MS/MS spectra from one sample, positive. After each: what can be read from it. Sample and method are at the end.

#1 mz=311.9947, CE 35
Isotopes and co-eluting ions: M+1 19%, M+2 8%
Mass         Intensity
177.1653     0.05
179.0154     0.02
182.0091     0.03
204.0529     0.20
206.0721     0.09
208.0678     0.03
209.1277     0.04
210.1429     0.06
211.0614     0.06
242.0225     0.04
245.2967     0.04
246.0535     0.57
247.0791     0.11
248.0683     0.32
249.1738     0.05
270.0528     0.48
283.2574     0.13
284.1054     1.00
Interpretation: Reads as inorganic or metal-containing ion. This scan alone may not settle the call. tR 56.9 min.

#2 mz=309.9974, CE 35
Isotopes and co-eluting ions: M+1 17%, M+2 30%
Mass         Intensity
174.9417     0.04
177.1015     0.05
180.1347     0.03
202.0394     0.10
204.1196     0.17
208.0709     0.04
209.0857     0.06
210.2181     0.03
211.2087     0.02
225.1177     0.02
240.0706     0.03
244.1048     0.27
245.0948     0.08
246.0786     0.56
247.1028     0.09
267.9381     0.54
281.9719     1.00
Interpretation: Reads as inorganic or metal-containing ion. This scan alone may not settle the call. tR 56.9 min.

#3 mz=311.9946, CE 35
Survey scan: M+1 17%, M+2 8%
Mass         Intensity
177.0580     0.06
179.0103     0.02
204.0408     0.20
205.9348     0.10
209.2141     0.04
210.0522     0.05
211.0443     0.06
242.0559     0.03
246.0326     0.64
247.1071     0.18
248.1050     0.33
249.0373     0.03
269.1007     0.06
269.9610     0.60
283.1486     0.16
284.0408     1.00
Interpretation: Reads as inorganic or metal-containing ion. This scan alone may not settle the call. tR 56.9 min.

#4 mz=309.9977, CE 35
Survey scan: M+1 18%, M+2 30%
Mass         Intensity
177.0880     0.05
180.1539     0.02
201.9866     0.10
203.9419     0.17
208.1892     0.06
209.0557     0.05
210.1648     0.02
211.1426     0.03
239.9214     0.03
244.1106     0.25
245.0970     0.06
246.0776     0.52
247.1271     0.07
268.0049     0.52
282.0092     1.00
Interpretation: Reads as inorganic or metal-containing ion. This scan alone may not settle the call. tR 56.8 min.

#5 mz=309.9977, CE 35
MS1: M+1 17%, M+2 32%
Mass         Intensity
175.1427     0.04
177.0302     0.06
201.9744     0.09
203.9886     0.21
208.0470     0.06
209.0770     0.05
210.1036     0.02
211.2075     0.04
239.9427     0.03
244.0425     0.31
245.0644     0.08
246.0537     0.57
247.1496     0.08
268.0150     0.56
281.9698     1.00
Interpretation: Reads as inorganic or metal-containing ion. This scan alone may not settle the call. tR 56.9 min.

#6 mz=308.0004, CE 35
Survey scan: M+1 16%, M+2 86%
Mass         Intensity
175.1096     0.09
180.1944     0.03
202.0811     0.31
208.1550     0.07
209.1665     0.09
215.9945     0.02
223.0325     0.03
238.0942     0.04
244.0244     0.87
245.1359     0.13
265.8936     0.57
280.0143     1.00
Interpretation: Reads as inorganic or metal-containing ion. This scan alone may not settle the call. tR 56.8 min.

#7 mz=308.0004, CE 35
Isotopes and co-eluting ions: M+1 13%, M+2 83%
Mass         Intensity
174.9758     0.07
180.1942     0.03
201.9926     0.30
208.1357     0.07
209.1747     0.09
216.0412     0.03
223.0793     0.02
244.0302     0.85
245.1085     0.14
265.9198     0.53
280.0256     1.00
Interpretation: Reads as inorganic or metal-containing ion. This scan alone may not settle the call. tR 56.9 min.

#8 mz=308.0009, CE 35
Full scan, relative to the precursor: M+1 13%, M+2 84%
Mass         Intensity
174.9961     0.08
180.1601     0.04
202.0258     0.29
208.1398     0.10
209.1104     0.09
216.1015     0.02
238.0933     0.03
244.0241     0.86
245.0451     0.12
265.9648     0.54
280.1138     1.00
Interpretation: Reads as inorganic or metal-containing ion. This scan alone may not settle the call. tR 56.8 min.

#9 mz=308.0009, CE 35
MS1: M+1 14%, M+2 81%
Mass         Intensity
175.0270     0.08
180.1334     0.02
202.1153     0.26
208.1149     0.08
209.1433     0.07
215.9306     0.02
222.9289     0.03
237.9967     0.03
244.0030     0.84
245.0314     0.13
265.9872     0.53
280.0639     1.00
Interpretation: Reads as inorganic or metal-containing ion. This scan alone may not settle the call. tR 56.9 min.

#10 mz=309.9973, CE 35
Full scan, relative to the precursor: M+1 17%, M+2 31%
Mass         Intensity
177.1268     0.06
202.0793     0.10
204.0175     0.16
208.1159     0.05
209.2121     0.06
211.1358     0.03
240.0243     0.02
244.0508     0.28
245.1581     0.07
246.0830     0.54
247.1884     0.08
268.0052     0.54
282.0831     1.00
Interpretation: Reads as inorganic or metal-containing ion. This scan alone may not settle the call. tR 56.9 min.

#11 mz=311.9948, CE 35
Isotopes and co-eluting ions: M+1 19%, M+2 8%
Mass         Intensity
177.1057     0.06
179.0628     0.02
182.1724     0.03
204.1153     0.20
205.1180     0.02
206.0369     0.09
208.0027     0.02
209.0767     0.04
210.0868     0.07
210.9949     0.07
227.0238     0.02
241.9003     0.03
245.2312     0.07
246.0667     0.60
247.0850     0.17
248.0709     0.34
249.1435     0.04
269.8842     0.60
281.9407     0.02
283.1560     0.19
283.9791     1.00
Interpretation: Reads as metal adduct ion. This scan alone may not settle the call. tR 56.8 min.

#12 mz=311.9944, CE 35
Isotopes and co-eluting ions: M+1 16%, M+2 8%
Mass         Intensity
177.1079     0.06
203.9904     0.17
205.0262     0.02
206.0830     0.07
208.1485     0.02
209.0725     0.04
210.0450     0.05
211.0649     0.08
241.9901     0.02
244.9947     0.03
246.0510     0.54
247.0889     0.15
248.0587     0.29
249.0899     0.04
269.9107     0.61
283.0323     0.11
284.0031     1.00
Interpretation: Reads as metal adduct ion. This scan alone may not settle the call. tR 56.9 min.

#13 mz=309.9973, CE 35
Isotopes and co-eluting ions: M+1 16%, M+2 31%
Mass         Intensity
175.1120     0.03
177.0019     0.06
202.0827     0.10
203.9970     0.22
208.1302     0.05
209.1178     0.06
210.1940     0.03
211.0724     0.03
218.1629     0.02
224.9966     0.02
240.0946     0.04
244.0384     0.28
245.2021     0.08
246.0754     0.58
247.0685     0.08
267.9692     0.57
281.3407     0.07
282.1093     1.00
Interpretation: Reads as inorganic or metal-containing ion. This scan alone may not settle the call. tR 56.8 min.

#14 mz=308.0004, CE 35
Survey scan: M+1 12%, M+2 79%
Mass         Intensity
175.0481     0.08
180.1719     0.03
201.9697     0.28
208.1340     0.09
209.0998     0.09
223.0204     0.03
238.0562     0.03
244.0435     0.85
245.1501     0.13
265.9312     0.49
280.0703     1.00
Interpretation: Reads as inorganic or metal-containing ion. This scan alone may not settle the call. tR 56.9 min.

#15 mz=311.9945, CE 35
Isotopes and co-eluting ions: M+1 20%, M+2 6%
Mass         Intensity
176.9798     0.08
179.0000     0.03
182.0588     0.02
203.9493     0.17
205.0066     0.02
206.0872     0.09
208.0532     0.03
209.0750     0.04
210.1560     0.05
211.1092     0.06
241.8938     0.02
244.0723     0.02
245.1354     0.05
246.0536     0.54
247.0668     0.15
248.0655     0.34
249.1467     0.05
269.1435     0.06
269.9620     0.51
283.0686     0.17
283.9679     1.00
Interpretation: Reads as inorganic or metal-containing ion. This scan alone may not settle the call. tR 56.9 min.

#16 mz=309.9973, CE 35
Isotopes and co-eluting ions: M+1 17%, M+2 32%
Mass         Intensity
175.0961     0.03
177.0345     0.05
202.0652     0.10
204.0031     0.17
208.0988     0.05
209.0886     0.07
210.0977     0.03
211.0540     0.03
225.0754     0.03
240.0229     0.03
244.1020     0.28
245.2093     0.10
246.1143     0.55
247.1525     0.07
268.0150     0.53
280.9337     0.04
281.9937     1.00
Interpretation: Reads as inorganic or metal-containing ion. This scan alone may not settle the call. tR 56.8 min.

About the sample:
Source given for the study: Brassica oleracea var. capitata
Acquired on: LTQ-FT (Thermo Fisher Scientific)
This injection: organism: Brassica oleracea var. capitata; cultivar: Hatukoi; tissue: leaf
Study: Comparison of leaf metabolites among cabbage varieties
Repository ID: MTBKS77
